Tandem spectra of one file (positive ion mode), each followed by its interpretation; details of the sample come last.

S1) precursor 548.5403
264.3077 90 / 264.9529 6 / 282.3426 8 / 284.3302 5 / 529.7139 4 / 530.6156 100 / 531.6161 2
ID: The ion is C36H70NO2+. This scan alone may not settle the call. Some main peaks are unassigned, so the spectrum may be mixed. Observed at 59.9 min.

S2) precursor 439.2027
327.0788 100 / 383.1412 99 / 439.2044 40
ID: C26H32O4P+; most likely C26H31O4P as [M+H]+. No structure assigned. Confidence 0.78. Observed at 60.1 min.
Ranked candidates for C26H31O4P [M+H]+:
- bis(4-tert-butylphenyl) phenyl phosphate, CC(C)(C)c1ccc(OP(=O)(Oc2ccccc2)Oc2ccc(C(C)(C)C)cc2)cc1: 30%
- bis(2-tert-butylphenyl) phenyl phosphate, CC(C)(C)c1ccccc1OP(=O)(Oc1ccccc1)Oc1ccccc1C(C)(C)C: 12%
- (2,4-ditert-butylphenyl) diphenyl phosphate, CC(C)(C)c1ccc(OP(=O)(Oc2ccccc2)Oc2ccccc2)c(C(C)(C)C)c1: 3%
- other: 55%
Peak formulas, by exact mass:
- 327.0788 C18H16O4P+
- 383.1412 C22H24O4P+ (C4H8 lost)
- 439.2044 C26H32O4P+ (precursor)

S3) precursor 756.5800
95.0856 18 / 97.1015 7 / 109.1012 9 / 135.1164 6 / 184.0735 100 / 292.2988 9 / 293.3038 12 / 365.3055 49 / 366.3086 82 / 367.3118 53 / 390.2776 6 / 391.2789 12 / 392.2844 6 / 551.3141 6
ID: By mass alone: 135.1164 C10H15+, 109.1012 C8H13+, 97.1015 C7H13+, 95.0856 C7H11+. Observed at 60.1 min.

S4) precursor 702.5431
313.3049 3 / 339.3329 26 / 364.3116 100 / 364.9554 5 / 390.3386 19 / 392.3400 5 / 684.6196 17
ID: C39H77NO7P+; most likely C39H76NO7P as [M+H]+. No structure assigned. Class: Glycerophospholipids. This scan alone may not settle the call. Confidence 0.92. Observed at 60.8 min.
Peak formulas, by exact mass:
- 390.3386 C25H44NO2+

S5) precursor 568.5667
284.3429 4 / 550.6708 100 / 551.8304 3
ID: The ion is C36H74NO3+. Some main peaks are unassigned, so the spectrum may be mixed. Observed at 60.8 min.

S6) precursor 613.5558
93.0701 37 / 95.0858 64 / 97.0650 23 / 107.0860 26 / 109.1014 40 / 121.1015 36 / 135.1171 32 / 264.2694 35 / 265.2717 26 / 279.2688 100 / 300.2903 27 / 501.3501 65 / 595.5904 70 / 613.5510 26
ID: By mass alone: 135.1171 C10H15+, 121.1015 C9H13+, 109.1014 C8H13+, 107.0860 C8H11+, 95.0858 C7H11+, 93.0701 C7H9+. Observed at 60.9 min.

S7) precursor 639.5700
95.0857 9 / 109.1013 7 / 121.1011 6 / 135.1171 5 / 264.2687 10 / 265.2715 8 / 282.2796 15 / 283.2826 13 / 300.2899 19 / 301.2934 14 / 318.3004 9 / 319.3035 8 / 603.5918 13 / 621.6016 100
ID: Mass differences fit HCl to 603.5918. By mass alone: 121.1011 C9H13+, 109.1013 C8H13+, 95.0857 C7H11+. Observed at 61.1 min.

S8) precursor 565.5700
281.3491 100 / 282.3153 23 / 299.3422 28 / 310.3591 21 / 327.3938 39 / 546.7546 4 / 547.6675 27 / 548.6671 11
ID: The ion is C36H73N2O2+. This scan alone may not settle the call. Some main peaks are unassigned, so the spectrum may be mixed. Observed at 61.2 min.

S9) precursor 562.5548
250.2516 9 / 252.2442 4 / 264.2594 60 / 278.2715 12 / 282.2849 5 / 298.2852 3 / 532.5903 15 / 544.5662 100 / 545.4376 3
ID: The ion is C37H72NO2+. This scan alone may not settle the call. Some main peaks are unassigned, so the spectrum may be mixed. Observed at 61.4 min.

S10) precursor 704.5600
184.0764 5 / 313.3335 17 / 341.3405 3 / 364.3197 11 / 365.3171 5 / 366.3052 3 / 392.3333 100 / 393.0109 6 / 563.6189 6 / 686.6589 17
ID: The ion is C39H79NO7P+. This scan alone may not settle the call. Observed at 61.5 min.

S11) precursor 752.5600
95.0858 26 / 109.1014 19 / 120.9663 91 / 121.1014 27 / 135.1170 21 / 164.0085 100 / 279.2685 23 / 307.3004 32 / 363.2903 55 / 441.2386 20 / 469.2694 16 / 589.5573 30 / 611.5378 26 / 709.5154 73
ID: Tentative composition C43H79NO7P+. The call may need more than this one scan. Confidence 0.61. Observed at 61.7 min.
Peak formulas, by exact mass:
- 95.0858 C7H11+
- 109.1014 C8H13+
- 121.1014 C9H13+
- 135.1170 C10H15+
- 279.2685 C19H35O+
- 307.3004 C21H39O+
- 363.2903 C23H39O3+
- 441.2386 C23H38O6P+
- 469.2694 C25H42O6P+
- 589.5573 C39H73O3+
- 611.5378 C41H71O3+
- 709.5154 C41H74O7P+ (C2H5N lost)

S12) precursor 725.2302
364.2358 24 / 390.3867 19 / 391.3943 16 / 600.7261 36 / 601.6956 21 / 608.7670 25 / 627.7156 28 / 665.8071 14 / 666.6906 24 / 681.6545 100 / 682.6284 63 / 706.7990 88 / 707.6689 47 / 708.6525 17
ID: Tentative composition C33H41O18+. Some main peaks are unassigned, so the spectrum may be mixed. Observed at 61.8 min.

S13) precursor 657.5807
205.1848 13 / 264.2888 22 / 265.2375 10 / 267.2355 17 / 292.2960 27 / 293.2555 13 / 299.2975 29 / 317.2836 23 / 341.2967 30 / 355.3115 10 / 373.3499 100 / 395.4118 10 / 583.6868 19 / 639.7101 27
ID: The ion is C43H77O4+. This scan alone may not settle the call. Observed at 61.8 min.

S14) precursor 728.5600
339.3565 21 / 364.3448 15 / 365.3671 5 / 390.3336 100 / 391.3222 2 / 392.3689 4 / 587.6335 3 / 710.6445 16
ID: Tentative composition C41H79NO7P+. Observed at 61.8 min.

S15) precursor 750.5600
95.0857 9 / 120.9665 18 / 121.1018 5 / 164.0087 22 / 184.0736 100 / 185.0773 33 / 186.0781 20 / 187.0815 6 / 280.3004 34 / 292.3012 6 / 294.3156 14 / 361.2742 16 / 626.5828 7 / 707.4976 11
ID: By mass alone: 121.1018 C9H13+, 95.0857 C7H11+. Observed at 62.0 min.

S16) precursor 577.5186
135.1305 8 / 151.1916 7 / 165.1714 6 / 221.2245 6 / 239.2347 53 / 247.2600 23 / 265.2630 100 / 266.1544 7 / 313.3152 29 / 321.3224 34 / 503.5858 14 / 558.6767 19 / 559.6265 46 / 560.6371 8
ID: The ion is C37H69O4+. This scan alone may not settle the call. Observed at 62.0 min.

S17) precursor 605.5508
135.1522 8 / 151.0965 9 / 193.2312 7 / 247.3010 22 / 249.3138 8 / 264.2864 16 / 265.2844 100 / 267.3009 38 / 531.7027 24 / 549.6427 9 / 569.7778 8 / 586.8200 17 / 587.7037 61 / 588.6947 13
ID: The ion is C39H73O4+. This scan alone may not settle the call. Observed at 62.1 min.

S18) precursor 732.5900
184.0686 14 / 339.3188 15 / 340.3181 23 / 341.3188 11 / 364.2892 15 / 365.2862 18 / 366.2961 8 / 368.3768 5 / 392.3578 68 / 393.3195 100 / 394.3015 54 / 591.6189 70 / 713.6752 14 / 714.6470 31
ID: Tentative composition C41H83NO7P+. This scan alone may not settle the call. Observed at 62.2 min.

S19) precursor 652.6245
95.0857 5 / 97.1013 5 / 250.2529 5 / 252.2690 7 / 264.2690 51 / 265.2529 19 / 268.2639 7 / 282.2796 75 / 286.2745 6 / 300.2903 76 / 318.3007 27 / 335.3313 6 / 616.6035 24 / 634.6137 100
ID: A weak lead: Cer 41:1;O3, C41H81NO4, [M+H]+. Confidence 0.54. Observed at 62.2 min.
Peak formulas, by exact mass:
- 95.0857 C7H11+
- 97.1013 C7H13+
- 250.2529 C17H32N+
- 252.2690 C17H34N+
- 264.2690 C18H34N+
- 265.2529 C18H33O+
- 268.2639 C17H34NO+
- 282.2796 C18H36NO+
- 286.2745 C17H36NO2+
- 300.2903 C18H38NO2+
- 318.3007 C18H40NO3+
- 335.3313 C23H43O+
- 616.6035 C41H78NO2+ (2 H2O lost)
- 634.6137 C41H80NO3+ (H2O lost)

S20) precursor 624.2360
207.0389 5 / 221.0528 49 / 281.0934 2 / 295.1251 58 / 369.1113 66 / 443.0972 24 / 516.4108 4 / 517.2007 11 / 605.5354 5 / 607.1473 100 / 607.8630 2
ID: Reads as siloxane background ion. This scan alone may not settle the call. Confidence 0.93. Observed at 62.3 min.

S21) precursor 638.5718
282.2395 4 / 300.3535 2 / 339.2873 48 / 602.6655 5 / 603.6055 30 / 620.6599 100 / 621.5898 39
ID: Tentative composition C39H76NO5+. Some main peaks are unassigned, so the spectrum may be mixed. Observed at 62.3 min.

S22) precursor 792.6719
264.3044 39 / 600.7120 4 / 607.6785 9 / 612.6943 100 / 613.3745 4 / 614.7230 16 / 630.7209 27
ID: The ion is C48H90NO7+. This scan alone may not settle the call. Some main peaks are unassigned, so the spectrum may be mixed. Observed at 62.3 min.

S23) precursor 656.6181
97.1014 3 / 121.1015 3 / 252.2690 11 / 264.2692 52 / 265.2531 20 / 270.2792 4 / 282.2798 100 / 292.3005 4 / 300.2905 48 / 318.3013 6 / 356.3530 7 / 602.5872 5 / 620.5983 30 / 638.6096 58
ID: A weak lead: Cer 40:0;O4, C40H81NO5, [M+H]+. Confidence 0.55. Observed at 62.4 min.
Peak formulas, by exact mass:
- 252.2690 C17H34N+
- 264.2692 C18H34N+
- 265.2531 C18H33O+
- 270.2792 C17H36NO+
- 282.2798 C18H36NO+
- 292.3005 C20H38N+
- 300.2905 C18H38NO2+
- 318.3013 C18H40NO3+
- 356.3530 C22H46NO2+
- 602.5872 C40H76NO2+ (3 H2O lost)
- 620.5983 C40H78NO3+ (2 H2O lost)
- 638.6096 C40H80NO4+ (H2O lost)

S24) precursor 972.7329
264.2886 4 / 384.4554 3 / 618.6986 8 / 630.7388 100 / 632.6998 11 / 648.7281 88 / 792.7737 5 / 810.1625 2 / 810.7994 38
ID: The ion is C54H102NO13+. This scan alone may not settle the call. Observed at 62.5 min.

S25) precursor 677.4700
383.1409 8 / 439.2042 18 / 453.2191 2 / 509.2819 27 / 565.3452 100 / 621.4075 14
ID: Tentative composition C43H66O4P+. Confidence 0.52. Observed at 62.6 min.
Peak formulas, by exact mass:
- 383.1409 C22H24O4P+
- 439.2042 C26H32O4P+
- 509.2819 C31H42O4P+
- 565.3452 C35H50O4P+
- 621.4075 C39H58O4P+ (C4H8 lost)

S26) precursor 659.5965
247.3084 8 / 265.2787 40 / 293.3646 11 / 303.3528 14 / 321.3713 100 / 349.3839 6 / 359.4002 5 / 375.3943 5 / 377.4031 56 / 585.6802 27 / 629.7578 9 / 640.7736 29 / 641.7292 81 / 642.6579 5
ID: The ion is C43H79O4+. This scan alone may not settle the call. Observed at 62.9 min.

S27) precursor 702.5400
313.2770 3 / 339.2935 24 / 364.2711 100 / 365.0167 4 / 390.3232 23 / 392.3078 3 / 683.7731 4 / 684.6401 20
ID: Tentative composition C39H77NO7P+. Observed at 63.0 min.

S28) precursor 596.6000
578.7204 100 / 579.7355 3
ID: The ion is C38H78NO3+. This scan alone may not settle the call. Some main peaks are unassigned, so the spectrum may be mixed. Observed at 63.1 min.

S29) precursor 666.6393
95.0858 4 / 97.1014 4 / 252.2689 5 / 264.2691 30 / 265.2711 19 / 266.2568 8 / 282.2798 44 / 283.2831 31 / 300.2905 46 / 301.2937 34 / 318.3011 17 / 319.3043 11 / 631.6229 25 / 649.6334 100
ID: The ion is C42H84NO4+. Observed at 63.1 min.

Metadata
Organism or sample type: Homo sapiens
MS platform: LTQ Orbitrap Velos
Treatment: mock infection
Method: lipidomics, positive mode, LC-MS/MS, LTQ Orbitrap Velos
Time: 0 h
Material: primary human airway epithelial cells
Extract: MPLEx chloroform/methanol, lipid phase
Data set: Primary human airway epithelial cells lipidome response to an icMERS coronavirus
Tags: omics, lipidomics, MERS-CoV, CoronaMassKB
